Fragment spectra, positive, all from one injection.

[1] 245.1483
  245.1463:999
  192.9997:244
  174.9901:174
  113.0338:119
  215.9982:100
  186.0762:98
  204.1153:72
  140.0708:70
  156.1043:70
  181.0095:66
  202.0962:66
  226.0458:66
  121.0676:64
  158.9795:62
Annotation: Fragments with one fitting formula: 140.0708 C7H10NO2+. Observed at 0.5 min.

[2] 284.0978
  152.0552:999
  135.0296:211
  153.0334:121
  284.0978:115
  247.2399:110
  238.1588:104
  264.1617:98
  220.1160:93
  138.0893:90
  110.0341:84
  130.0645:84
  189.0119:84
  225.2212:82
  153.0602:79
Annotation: Best ion formula, uncertain: C10H14N5O5+. (p = 0.68). Observed at 0.7 min.
Chance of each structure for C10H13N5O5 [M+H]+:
Guanosine, Nc1nc2c(ncn2C2OC(CO)C(O)C2O)c(=O)[nH]1: 0.26
none of these: 0.74
Peak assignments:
110.0341: C4H4N3O+ loss of C6H10N2O4
135.0296: C5H3N4O+ loss of C5H11NO4
284.0978: C10H14N5O5+ precursor

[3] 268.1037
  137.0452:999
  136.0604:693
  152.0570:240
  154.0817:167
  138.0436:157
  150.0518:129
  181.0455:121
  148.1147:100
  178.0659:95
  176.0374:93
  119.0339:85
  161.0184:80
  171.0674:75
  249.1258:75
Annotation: Best ion formula, uncertain: C10H14N5O4+. (p = 0.86). Observed at 0.6 min.
Chance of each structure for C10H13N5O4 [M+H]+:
Adenosine, Nc1ncnc2c1ncn2C1OC(CO)C(O)C1O: 0.06
2-(6-aminopurin-9-yl)-5-(hydroxymethyl)oxolane-2,4-diol, Nc1ncnc2c1ncn2C1(O)CC(O)C(CO)O1: 0.03
2-(hydroxymethyl)-5-(2-imino-1H-purin-9-yl)oxolane-3,4-diol, N=c1nc2c(c[nH]1)ncn2C1OC(CO)C(O)C1O: 0.03
none of these: 0.88
Peak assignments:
137.0452: C5H5N4O+ loss of C5H9NO3
150.0518: C6H6N4O+•
152.0570: C5H6N5O+ loss of C5H8O3

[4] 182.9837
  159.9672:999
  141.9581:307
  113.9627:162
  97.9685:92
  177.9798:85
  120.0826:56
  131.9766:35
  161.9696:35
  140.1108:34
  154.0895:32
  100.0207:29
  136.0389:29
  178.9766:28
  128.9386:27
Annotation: Reads as inorganic or metal-containing ion. (p = 0.80). Observed at 1.0 min.

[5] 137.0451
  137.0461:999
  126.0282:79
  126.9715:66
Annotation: Best ion formula, uncertain: C5H5N4O+. A better scan would help confirm this. Observed at 0.6 min.

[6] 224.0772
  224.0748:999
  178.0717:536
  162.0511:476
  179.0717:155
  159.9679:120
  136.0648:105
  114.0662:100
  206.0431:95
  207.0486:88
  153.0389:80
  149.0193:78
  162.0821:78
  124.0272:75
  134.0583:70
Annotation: Neutral losses: NH3 to 207.0486, CH2O2 to 178.0717. Observed at 0.8 min.

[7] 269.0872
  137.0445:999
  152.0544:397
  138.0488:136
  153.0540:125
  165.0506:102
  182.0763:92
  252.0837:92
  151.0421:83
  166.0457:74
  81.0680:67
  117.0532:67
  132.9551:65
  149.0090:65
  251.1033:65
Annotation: C10H13N4O5+; most likely C10H12N4O5 as [M+H]+. No structure assigned. (p = 0.86). Observed at 0.7 min.
Chance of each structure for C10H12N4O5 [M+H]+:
Allopurinol riboside, OCC1OC(n2ncc3c(O)ncnc32)C(O)C1O: 0.13
Inosine, O=c1nc[nH]c2c1ncn2C1OC(CO)C(O)C1O: 0.05
none of these: 0.82
Peak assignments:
117.0532: C5H9O3+ loss of C5H4N4O2
152.0544: C4H10NO5+ loss of C6H3N3
153.0540: C8H9O3+ loss of C2H4N4O2
165.0506: C4H9N2O5+ loss of C6H4N2
166.0457: C3H8N3O5+ loss of C7H5N

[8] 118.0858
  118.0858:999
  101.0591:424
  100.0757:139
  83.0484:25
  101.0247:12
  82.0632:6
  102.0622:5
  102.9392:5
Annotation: Best ion formula, uncertain: C5H12NO2+. A better scan would help confirm this. (p = 0.78). Observed at 0.3 min.
Peak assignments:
83.0484: C5H7O+ loss of H2O + NH3
100.0757: C5H10NO+ loss of H2O
101.0591: C5H9O2+ loss of NH3
118.0858: C5H12NO2+ precursor

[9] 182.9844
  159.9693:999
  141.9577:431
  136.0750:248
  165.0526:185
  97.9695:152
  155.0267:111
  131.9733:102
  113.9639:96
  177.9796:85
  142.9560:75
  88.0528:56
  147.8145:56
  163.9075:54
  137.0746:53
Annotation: Reads as inorganic or metal-containing ion. (p = 0.80). Observed at 0.5 min.

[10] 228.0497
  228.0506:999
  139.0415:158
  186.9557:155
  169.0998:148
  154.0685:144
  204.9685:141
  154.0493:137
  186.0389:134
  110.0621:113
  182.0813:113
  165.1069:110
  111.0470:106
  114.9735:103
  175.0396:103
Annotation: Best ion formula, uncertain: C9H10NO6+. A better scan would help confirm this. Observed at 1.1 min.

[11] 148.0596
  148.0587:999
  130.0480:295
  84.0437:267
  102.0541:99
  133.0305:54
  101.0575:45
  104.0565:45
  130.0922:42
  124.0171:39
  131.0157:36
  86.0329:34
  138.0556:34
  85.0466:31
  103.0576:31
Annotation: Likely glutamic acid, NC(CCC(=O)O)C(=O)O (C5H9NO4, [M+H]+). Observed at 0.4 min.

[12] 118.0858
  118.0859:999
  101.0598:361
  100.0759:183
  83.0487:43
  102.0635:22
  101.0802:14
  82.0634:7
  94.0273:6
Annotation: Best ion formula, uncertain: C5H12NO2+. A better scan would help confirm this. (p = 0.89). Observed at 0.3 min.
Peak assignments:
83.0487: C5H7O+ loss of H2O + NH3
100.0759: C5H10NO+ loss of H2O
101.0598: C5H9O2+ loss of NH3
118.0859: C5H12NO2+ precursor

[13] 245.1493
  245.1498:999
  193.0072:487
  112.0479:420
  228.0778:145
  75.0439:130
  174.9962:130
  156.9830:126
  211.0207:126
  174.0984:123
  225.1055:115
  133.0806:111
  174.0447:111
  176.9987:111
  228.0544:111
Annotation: Fragments with one fitting formula: 75.0439 C3H7O2+. Observed at 0.4 min.

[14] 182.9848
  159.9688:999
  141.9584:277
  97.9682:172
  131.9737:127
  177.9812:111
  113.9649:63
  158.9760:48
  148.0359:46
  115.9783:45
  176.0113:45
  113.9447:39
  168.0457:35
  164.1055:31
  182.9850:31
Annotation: Reads as inorganic or metal-containing ion. (p = 0.80). Observed at 1.0 min.

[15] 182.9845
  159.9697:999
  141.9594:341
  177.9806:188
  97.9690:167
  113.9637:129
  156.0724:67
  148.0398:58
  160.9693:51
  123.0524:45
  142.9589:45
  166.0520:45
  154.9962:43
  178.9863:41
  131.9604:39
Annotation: Reads as inorganic or metal-containing ion. (p = 0.80). Observed at 0.6 min.

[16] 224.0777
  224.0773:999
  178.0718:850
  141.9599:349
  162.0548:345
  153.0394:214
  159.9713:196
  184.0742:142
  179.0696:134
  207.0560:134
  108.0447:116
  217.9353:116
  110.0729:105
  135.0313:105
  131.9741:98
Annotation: Best ion formula, uncertain: C8H10N5O3+. This spectrum alone may not be enough to confirm it. Observed at 0.7 min.

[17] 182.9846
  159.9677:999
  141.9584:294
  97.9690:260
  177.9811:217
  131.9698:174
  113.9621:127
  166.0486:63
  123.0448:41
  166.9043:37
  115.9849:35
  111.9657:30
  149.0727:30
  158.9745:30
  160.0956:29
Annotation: Reads as inorganic or metal-containing ion. (p = 0.80). Observed at 0.6 min.

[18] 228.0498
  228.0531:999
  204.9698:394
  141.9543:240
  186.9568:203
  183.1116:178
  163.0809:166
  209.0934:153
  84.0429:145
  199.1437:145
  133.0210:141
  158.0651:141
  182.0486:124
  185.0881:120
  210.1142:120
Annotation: Unknown. Observed at 1.1 min.

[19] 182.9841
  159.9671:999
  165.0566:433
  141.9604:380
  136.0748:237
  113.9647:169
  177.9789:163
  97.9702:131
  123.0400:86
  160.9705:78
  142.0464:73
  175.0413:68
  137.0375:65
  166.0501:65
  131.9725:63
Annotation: Reads as inorganic or metal-containing ion. (p = 0.80). Observed at 0.4 min.

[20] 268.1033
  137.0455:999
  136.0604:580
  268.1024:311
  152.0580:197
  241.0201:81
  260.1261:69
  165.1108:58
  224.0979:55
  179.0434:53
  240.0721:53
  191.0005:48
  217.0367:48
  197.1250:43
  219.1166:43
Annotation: C10H14N5O4+; most likely C10H13N5O4 as [M+H]+. No structure assigned. A better scan would help confirm this. (p = 0.84). Observed at 0.6 min.
Chance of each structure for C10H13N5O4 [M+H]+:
Adenosine, Nc1ncnc2c1ncn2C1OC(CO)C(O)C1O: 0.23
none of these: 0.77
Peak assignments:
137.0455: C5H5N4O+ loss of C5H9NO3
152.0580: C7H8N2O2+•
179.0434: C8H7N2O3+ loss of C2H7N3O
240.0721: C8H10N5O4+ loss of C2H4
268.1024: C10H14N5O4+ precursor

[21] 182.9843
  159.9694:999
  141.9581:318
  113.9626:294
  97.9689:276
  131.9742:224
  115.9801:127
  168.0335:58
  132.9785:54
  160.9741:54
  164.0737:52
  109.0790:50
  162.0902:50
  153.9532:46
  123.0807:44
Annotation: Reads as inorganic or metal-containing ion. (p = 0.80). Observed at 1.1 min.

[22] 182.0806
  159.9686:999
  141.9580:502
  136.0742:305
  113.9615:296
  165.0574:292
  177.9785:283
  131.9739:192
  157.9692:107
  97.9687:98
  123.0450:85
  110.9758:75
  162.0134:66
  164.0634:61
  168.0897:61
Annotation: Best ion formula, uncertain: C9H12NO3+. A better scan would help confirm this. Much of the strong signal is not assigned to this ion. Observed at 0.4 min.

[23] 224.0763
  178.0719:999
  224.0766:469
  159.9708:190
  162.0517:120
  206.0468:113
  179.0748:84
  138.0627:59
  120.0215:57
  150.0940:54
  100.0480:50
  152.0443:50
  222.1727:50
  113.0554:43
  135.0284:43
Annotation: No annotation. Observed at 0.8 min.

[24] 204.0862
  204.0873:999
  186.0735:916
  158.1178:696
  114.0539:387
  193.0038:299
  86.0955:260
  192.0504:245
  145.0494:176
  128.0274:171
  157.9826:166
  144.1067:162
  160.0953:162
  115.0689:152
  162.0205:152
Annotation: The ion is C8H14NO5+. A better scan would help confirm this. Observed at 0.4 min.

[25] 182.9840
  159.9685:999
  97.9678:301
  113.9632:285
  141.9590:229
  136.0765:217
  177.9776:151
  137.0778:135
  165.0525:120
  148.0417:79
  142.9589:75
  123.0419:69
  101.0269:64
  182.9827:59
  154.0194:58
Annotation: Reads as inorganic or metal-containing ion. (p = 0.80). Observed at 0.4 min.

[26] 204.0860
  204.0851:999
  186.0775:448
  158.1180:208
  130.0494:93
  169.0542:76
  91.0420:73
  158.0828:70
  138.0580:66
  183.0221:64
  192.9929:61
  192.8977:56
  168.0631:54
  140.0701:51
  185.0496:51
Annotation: The ion is C8H14NO5+. A better scan would help confirm this. Observed at 0.4 min.

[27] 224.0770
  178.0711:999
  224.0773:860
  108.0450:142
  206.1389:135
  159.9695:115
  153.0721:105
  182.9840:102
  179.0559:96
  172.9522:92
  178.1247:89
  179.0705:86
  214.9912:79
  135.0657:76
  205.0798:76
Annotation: Neutral losses: CH2O2 to 178.0711. Ranked ion formulas (unconfirmed): C7H14NO7+, score 0.14. Observed at 0.7 min.

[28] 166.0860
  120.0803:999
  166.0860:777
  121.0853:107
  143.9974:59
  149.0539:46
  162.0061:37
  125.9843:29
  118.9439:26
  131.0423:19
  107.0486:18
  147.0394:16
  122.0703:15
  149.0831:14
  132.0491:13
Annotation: Tentatively Phenylalanine, NC(Cc1ccccc1)C(=O)O (C9H11NO2, [M+H]+). A better scan would help confirm this. (p = 0.69). Observed at 0.8 min.
Chance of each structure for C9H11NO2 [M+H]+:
Phenylalanine, NC(Cc1ccccc1)C(=O)O: 0.69
none of these: 0.31
Peak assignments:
120.0803: C8H10N+ loss of CH2O2
166.0860: C9H12NO2+ precursor

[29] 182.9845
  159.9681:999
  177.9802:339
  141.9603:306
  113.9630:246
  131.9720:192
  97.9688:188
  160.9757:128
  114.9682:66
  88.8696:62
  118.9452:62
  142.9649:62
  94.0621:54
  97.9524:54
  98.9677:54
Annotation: Reads as inorganic or metal-containing ion. (p = 0.80). Observed at 1.0 min.

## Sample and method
Organism or sample type: Mus musculus
Mass spectrometer: maXis
Material: feces
Project: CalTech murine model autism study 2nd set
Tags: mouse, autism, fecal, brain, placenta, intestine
